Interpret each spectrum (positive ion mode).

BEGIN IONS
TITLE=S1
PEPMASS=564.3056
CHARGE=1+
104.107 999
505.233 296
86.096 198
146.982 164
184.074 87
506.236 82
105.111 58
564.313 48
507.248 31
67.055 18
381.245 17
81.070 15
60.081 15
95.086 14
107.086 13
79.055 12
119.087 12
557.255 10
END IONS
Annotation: A weak lead: LPC 20:5, C28H48NO7P, [M+Na]+. RT 4.9 min.

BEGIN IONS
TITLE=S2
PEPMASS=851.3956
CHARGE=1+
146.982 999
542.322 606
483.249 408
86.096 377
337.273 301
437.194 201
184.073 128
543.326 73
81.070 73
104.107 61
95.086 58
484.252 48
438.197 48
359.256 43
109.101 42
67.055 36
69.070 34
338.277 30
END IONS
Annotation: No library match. Formula: undetermined. Small ions: 104.107 C5H14NO+, 95.086 C7H11+, 86.096 C5H12N+, 81.070 C6H9+. RT 5.0 min.

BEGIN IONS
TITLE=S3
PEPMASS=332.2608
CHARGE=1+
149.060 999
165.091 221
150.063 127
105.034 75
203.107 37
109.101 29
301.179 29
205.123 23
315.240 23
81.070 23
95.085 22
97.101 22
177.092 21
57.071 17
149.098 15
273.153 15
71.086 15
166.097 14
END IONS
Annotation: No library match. Tentative formulas, best first: C18H38NO2S+ (score 0.09, explains 66%). RT 4.9 min.

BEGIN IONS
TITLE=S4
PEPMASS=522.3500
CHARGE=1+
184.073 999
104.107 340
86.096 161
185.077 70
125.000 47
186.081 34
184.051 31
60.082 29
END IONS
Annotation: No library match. Formula: undetermined. Small ions: 104.107 C5H14NO+, 86.096 C5H12N+. Commonly read as 104.107 (choline), though other structures fit. RT 4.9 min.

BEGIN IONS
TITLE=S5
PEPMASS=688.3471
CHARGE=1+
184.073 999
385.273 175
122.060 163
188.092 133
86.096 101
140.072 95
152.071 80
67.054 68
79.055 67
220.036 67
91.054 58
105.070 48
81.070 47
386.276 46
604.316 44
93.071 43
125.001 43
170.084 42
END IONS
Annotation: [M+H]+ of C33H54NO12P; a weak lead is CCC=CCC=CCC=CCC=CCC=CCC=CCCC(=O)OC(CO)COP(=O)(O)OCCNCC1(O)OCC(O)C(O)C1O or something close to it. This scan alone may not settle the call. RT 5.0 min.
Possible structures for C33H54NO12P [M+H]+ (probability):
  CCC=CCC=CCC=CCC=CCC=CCC=CCCC(=O)OCC(O)COP(=O)(O)OCCNCC1(O)OCC(O)C(O)C1O, p=0.26
  CCC=CCC=CCC=CCC=CCC=CCC=CCCC(=O)OC(CO)COP(=O)(O)OCCNCC1(O)OCC(O)C(O)C1O, p=0.21
  something else, p=0.53

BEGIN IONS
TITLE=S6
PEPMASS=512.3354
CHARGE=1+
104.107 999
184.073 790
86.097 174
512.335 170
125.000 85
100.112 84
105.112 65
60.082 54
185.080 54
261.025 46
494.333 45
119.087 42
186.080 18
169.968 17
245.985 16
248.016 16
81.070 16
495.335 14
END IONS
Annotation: A weak lead: LPC 16:0;O, C24H50NO8P, [M+H]+. RT 4.9 min.

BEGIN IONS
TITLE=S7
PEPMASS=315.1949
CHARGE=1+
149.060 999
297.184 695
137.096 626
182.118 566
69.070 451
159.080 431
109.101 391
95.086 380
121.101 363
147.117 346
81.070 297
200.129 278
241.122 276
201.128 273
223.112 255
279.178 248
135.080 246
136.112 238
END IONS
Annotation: [M+H]+ of C20H26O3; best candidate, uncertain: 4-Oxoretinoic acid, CC(C=CC1=C(C)C(=O)CCC1(C)C)=CC=CC(C)=CC(=O)O. Class: Prenol lipids. RT 5.0 min.
Possible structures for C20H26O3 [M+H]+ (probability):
  4-Oxoretinoic acid, CC(C=CC1=C(C)C(=O)CCC1(C)C)=CC=CC(C)=CC(=O)O, p=0.54
  DACP analog of retinoic acid, CC(=O)C1=C(C=CC(C)=CC=CC(C)=CC(=O)O)C(C)(C)CC1, p=0.03
  something else, p=0.43

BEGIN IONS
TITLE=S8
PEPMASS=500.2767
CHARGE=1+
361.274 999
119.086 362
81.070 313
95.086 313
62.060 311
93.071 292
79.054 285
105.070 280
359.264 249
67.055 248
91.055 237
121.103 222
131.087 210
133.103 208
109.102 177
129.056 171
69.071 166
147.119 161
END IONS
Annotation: Tentative composition C25H43NO7P+. RT 4.9 min.

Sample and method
Organism or sample type: Homo sapiens
Mass spectrometer: Q Exactive
Study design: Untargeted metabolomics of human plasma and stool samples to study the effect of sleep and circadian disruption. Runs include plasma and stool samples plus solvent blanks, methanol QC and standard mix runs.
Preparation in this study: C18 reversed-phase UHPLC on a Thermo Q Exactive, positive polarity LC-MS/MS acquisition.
Method: C18 RP-UHPLC, positive mode, Q Exactive
Material: blood plasma
Data set: ONR HumanStudy
Accession: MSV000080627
